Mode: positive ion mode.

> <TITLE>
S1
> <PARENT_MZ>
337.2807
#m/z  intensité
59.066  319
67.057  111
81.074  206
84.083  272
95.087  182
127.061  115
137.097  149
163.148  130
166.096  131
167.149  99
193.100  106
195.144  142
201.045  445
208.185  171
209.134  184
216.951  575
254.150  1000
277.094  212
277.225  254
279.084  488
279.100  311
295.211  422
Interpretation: Low-mass fragments fit 137.097 C9H13O+. Retention 270 s.

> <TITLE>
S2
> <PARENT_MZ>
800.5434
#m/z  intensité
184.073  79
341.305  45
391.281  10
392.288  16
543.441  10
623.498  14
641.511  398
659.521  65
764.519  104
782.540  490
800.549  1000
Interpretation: Best ion formula, uncertain: C43H79NO10P+. Retention 274 s.

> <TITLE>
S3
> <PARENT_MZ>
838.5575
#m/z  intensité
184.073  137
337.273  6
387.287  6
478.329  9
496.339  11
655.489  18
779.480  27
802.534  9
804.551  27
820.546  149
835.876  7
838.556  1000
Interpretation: Ion C46H81NO10P+, likely [M+H]+ of C46H80NO10P; structure open. Class: Glycerophospholipids. Retention 278 s.
Fragment ions: 337.273 = C21H37O3+; 478.329 = C24H49NO6P+; 496.339 = C24H51NO7P+; 802.534 = C46H77NO8P+ loss of 2 H2O; 820.546 = C46H79NO9P+ loss of H2O; 838.556 = C46H81NO10P+ precursor

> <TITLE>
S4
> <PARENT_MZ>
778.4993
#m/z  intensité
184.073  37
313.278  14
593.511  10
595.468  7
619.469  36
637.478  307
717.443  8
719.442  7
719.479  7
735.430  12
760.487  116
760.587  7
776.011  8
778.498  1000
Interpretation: Best ion formula, uncertain: C43H73NO9P+. Retention 285 s.

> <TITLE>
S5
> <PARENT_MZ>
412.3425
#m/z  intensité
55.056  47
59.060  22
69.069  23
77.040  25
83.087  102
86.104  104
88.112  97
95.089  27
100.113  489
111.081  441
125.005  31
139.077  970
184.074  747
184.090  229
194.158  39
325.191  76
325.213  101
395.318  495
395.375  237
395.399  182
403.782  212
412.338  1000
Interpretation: Mass differences fit NH3 to 395.318. Low-mass fragments fit 111.081 C7H11O+, 88.112 C5H14N+, 83.087 C6H11+. Retention 288 s.

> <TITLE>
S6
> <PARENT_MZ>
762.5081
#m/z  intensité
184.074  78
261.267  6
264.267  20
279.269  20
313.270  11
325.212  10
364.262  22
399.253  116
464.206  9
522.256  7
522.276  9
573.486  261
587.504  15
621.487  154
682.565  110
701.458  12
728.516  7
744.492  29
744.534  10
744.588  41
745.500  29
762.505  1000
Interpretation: Best ion formula, uncertain: C43H73NO8P+. A better scan would help confirm this. Retention 292 s.
Fragment ions: 279.269 = C19H35O+; 573.486 = C37H65O4+ loss of C6H8NO4P; 587.504 = C38H67O4+ loss of C5H6NO4P; 701.458 = C41H66O7P+ loss of C2H7NO; 762.505 = C43H73NO8P+ precursor

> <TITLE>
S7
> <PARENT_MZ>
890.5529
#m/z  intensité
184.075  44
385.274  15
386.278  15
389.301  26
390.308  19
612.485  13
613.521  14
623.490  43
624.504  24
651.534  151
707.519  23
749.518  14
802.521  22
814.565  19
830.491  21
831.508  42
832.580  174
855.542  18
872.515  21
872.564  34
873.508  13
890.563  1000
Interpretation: Best ion formula, uncertain: C47H82NNaO11P+. This ion alone may not settle the call. Retention 298 s.
Fragment ions: 386.278 = C19H42NNaO3P+; 389.301 = C23H42NaO3+; 814.565 = C44H81NO10P+ loss of C3HNaO; 830.491 = C44H74NNaO10P+ loss of C3H8O; 831.508 = C44H75NNaO10P+•; 890.563 = C47H82NNaO11P+ precursor

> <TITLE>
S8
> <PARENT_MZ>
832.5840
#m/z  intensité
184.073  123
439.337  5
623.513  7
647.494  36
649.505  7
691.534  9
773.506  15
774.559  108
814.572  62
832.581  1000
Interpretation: Ion C48H83NO8P+, likely [M+H]+ of C48H82NO8P; structure open. Retention 300 s.
Fragment ions: 647.494 = C42H65NO4+•; 691.534 = C45H71O5+ loss of C3H12NO3P; 774.559 = C46H79O7P+•; 814.572 = C48H81NO7P+ loss of H2O; 832.581 = C48H83NO8P+ precursor

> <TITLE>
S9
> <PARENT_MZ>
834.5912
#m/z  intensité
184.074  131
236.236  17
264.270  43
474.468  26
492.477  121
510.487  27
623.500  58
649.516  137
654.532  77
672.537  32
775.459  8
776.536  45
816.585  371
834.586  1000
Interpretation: Mass differences fit H2O to 816.585, C6H12O6 to 654.532. Retention 303 s.

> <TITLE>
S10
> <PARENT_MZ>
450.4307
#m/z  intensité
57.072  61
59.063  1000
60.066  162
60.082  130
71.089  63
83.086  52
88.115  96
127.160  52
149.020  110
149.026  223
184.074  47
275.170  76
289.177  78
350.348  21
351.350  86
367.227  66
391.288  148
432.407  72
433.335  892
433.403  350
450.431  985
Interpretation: Best ion formula, uncertain: C29H56NO2+. Retention 304 s.

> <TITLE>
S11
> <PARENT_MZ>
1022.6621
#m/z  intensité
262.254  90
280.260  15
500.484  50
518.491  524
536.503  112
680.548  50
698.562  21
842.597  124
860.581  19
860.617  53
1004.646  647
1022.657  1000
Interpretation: Ion formula C52H96NO18+; adduct and structure open. Retention 306 s.

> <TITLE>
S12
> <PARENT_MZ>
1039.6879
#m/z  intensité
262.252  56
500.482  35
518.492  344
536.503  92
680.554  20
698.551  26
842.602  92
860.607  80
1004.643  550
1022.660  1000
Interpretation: Tentatively CCCCCCCCCC=CCCC=CC(O)C(COC1OC(CO)C(OC2OC(CO)C(OC3OC(CO)C(O)C(O)C3O)C(O)C2O)C(O)C1O)NC(=O)CCCCCCCCCCCCCCC or a related isomer (C52H95NO18, [M+NH4]+). Class: Sphingolipids. Retention 306 s.
Structure candidates for C52H95NO18 [M+NH4]+, most likely first: CCCCCCCCCC=CCCC=CC(O)C(COC1OC(CO)C(OC2OC(CO)C(OC3OC(CO)C(O)C(O)C3O)C(O)C2O)C(O)C1O)NC(=O)CCCCCCCCCCCCCCC, p=28%; iGb3Cer d18:0/16:2, CCCC=CCC=CCCCCCCCC(=O)NC(COC1OC(CO)C(OC2OC(CO)C(O)C(OC3OC(CO)C(O)C(O)C3O)C2O)C(O)C1O)C(O)CCCCCCCCCCCCCCC, p=8%; something else, p=64%
Fragment ions: 262.252 = C18H32N+; 518.492 = C34H64NO2+; 842.602 = C46H84NO12+ loss of C6H15NO6; 1022.660 = C52H96NO18+ loss of NH3

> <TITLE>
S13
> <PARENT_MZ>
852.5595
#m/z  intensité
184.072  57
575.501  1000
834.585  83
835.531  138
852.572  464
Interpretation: Ion formula C43H83NO13P+; adduct and structure open. A better scan would help confirm this. Retention 308 s.

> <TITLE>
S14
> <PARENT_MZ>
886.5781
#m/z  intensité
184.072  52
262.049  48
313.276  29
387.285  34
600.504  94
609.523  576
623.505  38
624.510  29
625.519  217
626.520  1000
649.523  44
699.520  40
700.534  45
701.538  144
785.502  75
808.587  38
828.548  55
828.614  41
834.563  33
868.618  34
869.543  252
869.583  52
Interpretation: Best ion formula, uncertain: C45H86NNaO12P+. This ion alone may not settle the call. Retention 308 s.
Fragment ions: 785.502 = C42H74O11P+ loss of C3H12NNaO

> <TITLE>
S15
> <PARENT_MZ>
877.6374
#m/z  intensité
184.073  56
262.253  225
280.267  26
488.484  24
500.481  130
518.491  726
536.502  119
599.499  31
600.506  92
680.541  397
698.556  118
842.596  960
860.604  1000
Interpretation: Ion formula C46H89N2O13+; adduct and structure open. Retention 316 s.
Fragment ions: 262.253 = C18H32N+; 518.491 = C34H64NO2+; 536.502 = C34H66NO3+; 698.556 = C40H76NO8+ loss of C6H13NO5; 842.596 = C46H84NO12+ loss of H2O + NH3

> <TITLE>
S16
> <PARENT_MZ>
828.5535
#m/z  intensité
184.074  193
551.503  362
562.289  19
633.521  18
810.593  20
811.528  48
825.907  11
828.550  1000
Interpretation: Tentatively the lipid PC 40:9 (C48H78NO8P, [M+H]+). This ion alone may not settle the call. Retention 327 s.
Fragment ions: 551.503 = C35H67O4+; 811.528 = C48H76O8P+ loss of NH3; 828.550 = C48H79NO8P+ precursor

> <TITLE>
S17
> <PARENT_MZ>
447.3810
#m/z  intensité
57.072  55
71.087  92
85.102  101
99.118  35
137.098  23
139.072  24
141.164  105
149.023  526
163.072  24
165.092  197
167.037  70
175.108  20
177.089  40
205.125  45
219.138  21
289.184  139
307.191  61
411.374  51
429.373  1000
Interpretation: Best ion formula, uncertain: C29H51O3+. This ion alone may not settle the call. Retention 327 s.
Fragment ions: 85.102 = C6H13+; 141.164 = C10H21+; 165.092 = C10H13O2+; 429.373 = C29H49O2+ loss of H2O

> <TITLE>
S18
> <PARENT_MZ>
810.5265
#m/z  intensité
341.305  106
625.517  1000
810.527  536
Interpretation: Ion formula C44H77NO10P+; adduct and structure open. Retention 331 s.

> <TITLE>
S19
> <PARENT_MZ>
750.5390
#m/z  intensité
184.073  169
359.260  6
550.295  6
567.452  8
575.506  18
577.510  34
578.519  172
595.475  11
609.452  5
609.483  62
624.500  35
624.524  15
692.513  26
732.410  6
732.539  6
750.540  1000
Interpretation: Best ion formula, uncertain: C43H77NO7P+. Retention 335 s.
Fragment ions: 567.452 = C34H64O4P+ loss of C9H13NO3; 575.506 = C37H67O4+ loss of C6H10NO3P; 595.475 = C39H63O4+ loss of C4H14NO3P; 692.513 = C41H73O6P+•; 750.540 = C43H77NO7P+ precursor

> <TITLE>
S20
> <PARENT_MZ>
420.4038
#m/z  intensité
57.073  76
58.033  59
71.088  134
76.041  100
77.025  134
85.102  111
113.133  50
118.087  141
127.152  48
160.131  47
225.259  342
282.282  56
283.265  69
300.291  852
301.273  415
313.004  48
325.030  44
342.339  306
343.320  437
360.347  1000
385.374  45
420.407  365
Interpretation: Low-mass fragments fit 118.087 C5H12NO2+, 85.102 C6H13+. Retention 337 s.

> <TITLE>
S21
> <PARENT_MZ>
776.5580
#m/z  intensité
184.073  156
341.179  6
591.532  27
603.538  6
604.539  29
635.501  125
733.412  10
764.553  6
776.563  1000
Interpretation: Best ion formula, uncertain: C45H79NO7P+. Retention 356 s.
Fragment ions: 591.532 = C38H71O4+ loss of C7H8NO3P; 776.563 = C45H79NO7P+ precursor

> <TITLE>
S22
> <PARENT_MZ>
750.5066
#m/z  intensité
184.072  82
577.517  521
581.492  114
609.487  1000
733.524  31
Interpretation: Best ion formula, uncertain: C42H73NO8P+. Retention 358 s.

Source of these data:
Source: Mus musculus
Genotype: db/m
Material: kidney
Health: control
Enos background: +/+
Data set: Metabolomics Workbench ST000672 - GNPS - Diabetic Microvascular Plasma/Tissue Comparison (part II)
